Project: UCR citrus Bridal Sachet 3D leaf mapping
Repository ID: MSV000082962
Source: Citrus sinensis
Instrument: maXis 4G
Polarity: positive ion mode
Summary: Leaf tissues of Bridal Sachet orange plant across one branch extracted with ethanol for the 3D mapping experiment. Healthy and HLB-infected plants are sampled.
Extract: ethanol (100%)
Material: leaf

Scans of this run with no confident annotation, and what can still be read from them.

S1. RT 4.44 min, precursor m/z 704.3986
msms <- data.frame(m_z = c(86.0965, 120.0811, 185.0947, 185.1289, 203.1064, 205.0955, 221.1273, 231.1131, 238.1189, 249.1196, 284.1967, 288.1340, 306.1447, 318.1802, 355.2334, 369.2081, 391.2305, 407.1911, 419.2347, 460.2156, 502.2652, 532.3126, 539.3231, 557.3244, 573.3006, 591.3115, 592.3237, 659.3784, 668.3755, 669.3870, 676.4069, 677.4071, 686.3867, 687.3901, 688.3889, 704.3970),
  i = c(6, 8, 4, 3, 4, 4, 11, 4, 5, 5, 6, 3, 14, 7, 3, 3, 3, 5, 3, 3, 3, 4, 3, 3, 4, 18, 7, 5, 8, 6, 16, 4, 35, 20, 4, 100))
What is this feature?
Likely formula C34H53N7O9 ([M+H]+, ion C34H54N7O9+). Likely class: Carboxylic acids and derivatives. Estimated probability 0.87.
Annotated peaks: 704.3970 C34H54N7O9+ (precursor); 686.3867 C34H52N7O8+ (loss of H2O); 676.4069 C33H54N7O8+ (loss of CO); 668.3755 C34H50N7O7+ (loss of 2 H2O); 659.3784 C33H51N6O8+ (loss of CH3NO); 502.2652 C25H36N5O6+; 318.1802 C17H24N3O3+; 288.1340 C15H18N3O3+; 284.1967 C14H26N3O3+; 249.1196 C8H17N4O5+; 238.1189 C11H16N3O3+; 231.1131 C13H15N2O2+; 221.1273 C12H17N2O2+; 205.0955 C11H13N2O2+; 203.1064 C13H15O2+; 185.1289 C9H17N2O2+; 185.0947 C13H13O+; 120.0811 C8H10N+; 86.0965 C5H12N+

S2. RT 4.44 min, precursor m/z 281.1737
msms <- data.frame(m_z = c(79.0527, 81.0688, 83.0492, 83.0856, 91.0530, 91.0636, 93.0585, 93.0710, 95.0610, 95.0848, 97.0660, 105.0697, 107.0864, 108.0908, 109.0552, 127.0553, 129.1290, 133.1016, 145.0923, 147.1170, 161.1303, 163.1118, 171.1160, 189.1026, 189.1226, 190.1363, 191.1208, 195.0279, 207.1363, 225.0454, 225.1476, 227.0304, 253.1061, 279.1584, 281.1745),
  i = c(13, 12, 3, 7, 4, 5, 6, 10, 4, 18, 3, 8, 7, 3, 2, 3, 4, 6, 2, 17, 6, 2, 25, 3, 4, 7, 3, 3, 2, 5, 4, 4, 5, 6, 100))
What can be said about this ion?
Best ion formula, uncertain: C16H25O4+. Estimated probability 0.86.
Ranked candidates for C16H24O4 [M+H]+: 8% CC1CCCC=CC2CC(O)CC2C(O)C=CC(=O)O1; 4% COC(=O)C1CC=C(CCC=C(C)C)CC1C(=O)OC; 3% COC(=O)C1CC(OC(C)=O)C2(C)C3CCC(C)C3C12; 85% not listed
Annotated peaks: 281.1745 C16H25O4+ (precursor); 225.1476 C13H21O3+ (loss of C3H4O); 207.1363 C13H19O2+ (loss of C3H6O2); 171.1160 C13H15+; 163.1118 C11H15O+; 161.1303 C12H17+; 147.1170 C11H15+; 133.1016 C10H13+; 127.0553 C10H7+; 107.0864 C8H11+; 105.0697 C8H9+; 95.0848 C7H11+; 93.0710 C7H9+; 91.0530 C7H7+; 83.0856 C6H11+; 83.0492 C5H7O+; 81.0688 C6H9+; 79.0527 C6H7+

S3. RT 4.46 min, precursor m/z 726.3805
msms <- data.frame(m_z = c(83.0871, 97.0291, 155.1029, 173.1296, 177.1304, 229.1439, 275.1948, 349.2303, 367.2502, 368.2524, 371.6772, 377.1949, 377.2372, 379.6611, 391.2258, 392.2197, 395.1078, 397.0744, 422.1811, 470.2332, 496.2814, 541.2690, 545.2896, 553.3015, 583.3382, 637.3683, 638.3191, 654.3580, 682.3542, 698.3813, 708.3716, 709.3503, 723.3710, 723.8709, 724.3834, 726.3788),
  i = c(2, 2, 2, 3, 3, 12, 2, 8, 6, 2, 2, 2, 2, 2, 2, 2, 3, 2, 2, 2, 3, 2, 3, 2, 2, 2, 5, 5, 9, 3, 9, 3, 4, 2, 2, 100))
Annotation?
Likely formula C34H53N7O9 ([M+Na]+, ion C34H53N7NaO9+). This scan alone may not settle the call. Estimated probability 0.72.
Annotated peaks: 726.3788 C34H53N7NaO9+ (precursor); 709.3503 C34H50N6NaO9+ (loss of NH3); 708.3716 C34H51N7NaO8+ (loss of H2O); 698.3813 C33H53N7NaO8+ (loss of CO); 97.0291 C5H5O2+

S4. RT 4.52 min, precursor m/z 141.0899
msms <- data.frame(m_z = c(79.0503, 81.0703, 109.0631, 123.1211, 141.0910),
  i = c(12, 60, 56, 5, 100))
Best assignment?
Best ion formula, uncertain: C8H13O2+. This scan alone may not settle the call. Estimated probability 0.90.
Annotated peaks: 141.0910 C8H13O2+ (precursor); 109.0631 C7H9O+ (loss of CH4O); 81.0703 C6H9+ (loss of C2H4O2)

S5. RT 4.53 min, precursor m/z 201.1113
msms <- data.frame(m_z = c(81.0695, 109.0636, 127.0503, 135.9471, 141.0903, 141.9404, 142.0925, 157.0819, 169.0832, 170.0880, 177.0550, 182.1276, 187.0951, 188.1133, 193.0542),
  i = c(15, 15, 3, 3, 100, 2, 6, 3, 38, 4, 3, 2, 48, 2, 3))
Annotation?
Likely formula C10H16O4 ([M+H]+, ion C10H17O4+). This scan alone may not settle the call. Estimated probability 0.84.
Ranked candidates for C10H16O4 [M+H]+: 6% dimethyl cyclohexane-1,1-dicarboxylate, COC(=O)C1(C(=O)OC)CCCCC1; 6% dimethyl cyclohexanedicarboxylate, COC(=O)C1CCC(C(=O)OC)CC1; 88% not listed
Annotated peaks: 187.0951 C9H15O4+ (loss of CH2); 141.0903 C8H13O2+ (loss of C2H4O2); 109.0636 C7H9O+ (loss of C3H8O3); 81.0695 C6H9+

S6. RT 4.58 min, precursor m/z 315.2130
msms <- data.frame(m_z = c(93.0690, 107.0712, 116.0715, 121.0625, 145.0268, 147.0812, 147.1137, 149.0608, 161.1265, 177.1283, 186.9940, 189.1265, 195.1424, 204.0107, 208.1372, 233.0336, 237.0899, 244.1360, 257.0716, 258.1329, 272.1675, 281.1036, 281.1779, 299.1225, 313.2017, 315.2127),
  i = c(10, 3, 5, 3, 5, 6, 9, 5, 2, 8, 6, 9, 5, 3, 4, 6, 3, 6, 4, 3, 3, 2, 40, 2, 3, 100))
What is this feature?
Composition C15H32NaO5+; not identified further. Another ion of the same compound would help confirm this.

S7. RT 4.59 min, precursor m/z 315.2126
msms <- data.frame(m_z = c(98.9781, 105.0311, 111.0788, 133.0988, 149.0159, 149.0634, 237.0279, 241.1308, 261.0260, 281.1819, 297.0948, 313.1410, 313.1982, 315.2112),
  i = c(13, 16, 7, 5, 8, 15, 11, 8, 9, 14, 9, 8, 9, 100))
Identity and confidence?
Composition C15H32NaO5+; not identified further. Another ion of the same compound would help confirm this.

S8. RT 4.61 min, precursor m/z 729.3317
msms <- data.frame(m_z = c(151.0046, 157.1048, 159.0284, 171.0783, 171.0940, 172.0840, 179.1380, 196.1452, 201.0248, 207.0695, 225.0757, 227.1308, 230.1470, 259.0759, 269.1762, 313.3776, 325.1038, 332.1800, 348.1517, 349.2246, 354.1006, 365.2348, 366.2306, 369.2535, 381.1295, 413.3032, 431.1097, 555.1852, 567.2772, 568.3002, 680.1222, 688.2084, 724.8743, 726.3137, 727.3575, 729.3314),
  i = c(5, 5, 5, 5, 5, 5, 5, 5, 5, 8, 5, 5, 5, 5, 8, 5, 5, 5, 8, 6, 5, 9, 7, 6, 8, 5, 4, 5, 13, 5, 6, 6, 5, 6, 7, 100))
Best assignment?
Best ion formula, uncertain: C33H54NaO16+. Another ion of the same compound would help confirm this. Estimated probability 0.69.
Annotated peaks: 729.3314 C33H54NaO16+ (precursor); 269.1762 C15H25O4+; 225.0757 C11H13O5+; 201.0248 C4H9O9+; 159.0284 C6H7O5+

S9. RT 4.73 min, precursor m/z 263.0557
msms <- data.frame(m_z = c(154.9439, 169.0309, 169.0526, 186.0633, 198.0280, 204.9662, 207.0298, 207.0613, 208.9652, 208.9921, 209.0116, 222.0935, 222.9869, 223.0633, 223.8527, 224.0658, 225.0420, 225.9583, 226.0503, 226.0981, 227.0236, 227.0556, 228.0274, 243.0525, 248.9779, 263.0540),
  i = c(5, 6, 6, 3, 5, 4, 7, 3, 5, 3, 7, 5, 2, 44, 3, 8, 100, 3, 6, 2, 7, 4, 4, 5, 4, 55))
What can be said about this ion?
Reads as siloxane background ion. Estimated probability 0.95.

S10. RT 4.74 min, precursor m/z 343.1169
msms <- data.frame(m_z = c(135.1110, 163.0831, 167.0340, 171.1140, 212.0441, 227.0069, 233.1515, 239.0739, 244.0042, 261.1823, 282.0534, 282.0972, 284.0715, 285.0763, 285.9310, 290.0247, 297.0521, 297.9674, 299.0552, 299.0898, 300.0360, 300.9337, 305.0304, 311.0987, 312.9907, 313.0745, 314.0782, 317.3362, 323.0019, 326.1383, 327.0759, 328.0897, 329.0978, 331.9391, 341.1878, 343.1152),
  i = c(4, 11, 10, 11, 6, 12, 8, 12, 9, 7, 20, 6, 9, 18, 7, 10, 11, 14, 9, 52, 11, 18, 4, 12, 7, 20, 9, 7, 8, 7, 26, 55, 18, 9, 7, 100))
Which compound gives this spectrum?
Likely formula C19H18O6 ([M+H]+, ion C19H19O6+).

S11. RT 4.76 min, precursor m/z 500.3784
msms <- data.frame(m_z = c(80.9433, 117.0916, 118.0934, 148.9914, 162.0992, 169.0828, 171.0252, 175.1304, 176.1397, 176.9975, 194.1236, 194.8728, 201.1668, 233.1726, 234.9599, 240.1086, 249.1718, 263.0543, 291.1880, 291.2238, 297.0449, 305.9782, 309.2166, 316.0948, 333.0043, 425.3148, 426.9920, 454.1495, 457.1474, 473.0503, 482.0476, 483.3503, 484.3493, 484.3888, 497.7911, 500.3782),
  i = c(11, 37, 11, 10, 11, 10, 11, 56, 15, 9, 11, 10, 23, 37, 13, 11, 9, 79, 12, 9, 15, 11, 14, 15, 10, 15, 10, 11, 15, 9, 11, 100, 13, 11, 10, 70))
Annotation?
Best ion formula, uncertain: C24H54NO9+. This scan alone may not settle the call.

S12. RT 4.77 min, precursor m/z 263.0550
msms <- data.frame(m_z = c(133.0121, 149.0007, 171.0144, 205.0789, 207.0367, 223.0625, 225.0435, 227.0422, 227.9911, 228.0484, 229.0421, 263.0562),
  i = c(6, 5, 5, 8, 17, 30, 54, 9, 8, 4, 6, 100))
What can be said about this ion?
Reads as siloxane background ion. Estimated probability 0.95.

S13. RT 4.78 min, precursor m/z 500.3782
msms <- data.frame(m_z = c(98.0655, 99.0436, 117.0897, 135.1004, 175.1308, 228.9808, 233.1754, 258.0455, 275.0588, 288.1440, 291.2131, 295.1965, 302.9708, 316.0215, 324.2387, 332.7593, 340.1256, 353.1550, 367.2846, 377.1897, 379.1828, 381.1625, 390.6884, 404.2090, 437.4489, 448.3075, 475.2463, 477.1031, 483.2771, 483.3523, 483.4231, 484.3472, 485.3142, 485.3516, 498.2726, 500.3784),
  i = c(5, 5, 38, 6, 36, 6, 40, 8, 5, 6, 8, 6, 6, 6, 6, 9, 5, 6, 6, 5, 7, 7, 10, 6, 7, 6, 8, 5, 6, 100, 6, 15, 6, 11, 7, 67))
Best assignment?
Likely PPG (8), CC(O)COC(C)COC(C)COC(C)COC(C)COC(C)COC(C)COC(C)CO or a close isomer (C24H50O9, [M+NH4]+). Likely class: Organooxygen compounds. This scan alone may not settle the call. Estimated probability 0.86.
Ranked candidates for C24H50O9 [M+NH4]+: 41% PPG (8), CC(O)COC(C)COC(C)COC(C)COC(C)COC(C)COC(C)COC(C)CO; 7% CC(O)COC(C)COC(C)COC(C)COCC(C)OCC(C)OCC(C)OCC(C)O; 3% OCCCOCCCOCCCOCCCOCCCOCCCOCCCOCCCO; 49% not listed
Annotated peaks: 500.3784 C24H54NO9+ (precursor); 484.3472 C23H50NO9+ (loss of CH4); 483.3523 C24H51O9+ (loss of NH3); 367.2846 C22H39O4+; 324.2387 C15H34NO6+; 233.1754 C12H25O4+; 175.1308 C9H19O3+; 135.1004 C6H15O3+; 117.0897 C6H13O2+; 99.0436 C5H7O2+

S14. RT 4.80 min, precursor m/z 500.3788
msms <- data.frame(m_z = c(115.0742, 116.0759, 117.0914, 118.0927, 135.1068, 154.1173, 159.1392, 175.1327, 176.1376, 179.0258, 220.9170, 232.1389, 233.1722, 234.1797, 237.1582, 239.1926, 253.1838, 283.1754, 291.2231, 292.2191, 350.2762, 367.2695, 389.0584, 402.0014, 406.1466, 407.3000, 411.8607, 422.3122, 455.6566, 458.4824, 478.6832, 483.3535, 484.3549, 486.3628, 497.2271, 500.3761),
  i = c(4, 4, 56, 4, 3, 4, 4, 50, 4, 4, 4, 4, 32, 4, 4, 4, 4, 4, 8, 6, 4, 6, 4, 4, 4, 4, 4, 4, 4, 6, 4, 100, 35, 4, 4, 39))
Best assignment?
Likely PPG (8), CC(O)COC(C)COC(C)COC(C)COC(C)COC(C)COC(C)COC(C)CO or a close isomer (C24H50O9, [M+NH4]+). Likely class: Organooxygen compounds. Estimated probability 0.88.
Ranked candidates for C24H50O9 [M+NH4]+: 43% PPG (8), CC(O)COC(C)COC(C)COC(C)COC(C)COC(C)COC(C)COC(C)CO; 8% CC(O)COC(C)COC(C)COC(C)COCC(C)OCC(C)OCC(C)OCC(C)O; 4% OCCCOCCCOCCCOCCCOCCCOCCCOCCCOCCCO; 45% not listed
Annotated peaks: 500.3761 C24H54NO9+ (precursor); 483.3535 C24H51O9+ (loss of NH3); 367.2695 C18H39O7+; 283.1754 C12H27O7+; 233.1722 C12H25O4+; 175.1327 C9H19O3+; 117.0914 C6H13O2+

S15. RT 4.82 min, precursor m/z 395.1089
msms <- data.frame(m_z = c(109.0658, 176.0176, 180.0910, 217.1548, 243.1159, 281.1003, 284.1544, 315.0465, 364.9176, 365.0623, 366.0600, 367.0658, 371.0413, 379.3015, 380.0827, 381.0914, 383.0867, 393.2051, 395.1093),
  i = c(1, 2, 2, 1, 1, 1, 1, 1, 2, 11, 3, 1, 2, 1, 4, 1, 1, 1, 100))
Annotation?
Best ion formula, uncertain: C20H20NaO7+. Estimated probability 0.68.
Annotated peaks: 395.1093 C20H20NaO7+ (precursor); 381.0914 C19H18NaO7+ (loss of CH2); 365.0623 C18H14NaO7+ (loss of C2H6); 243.1159 C19H15+; 109.0658 C7H9O+
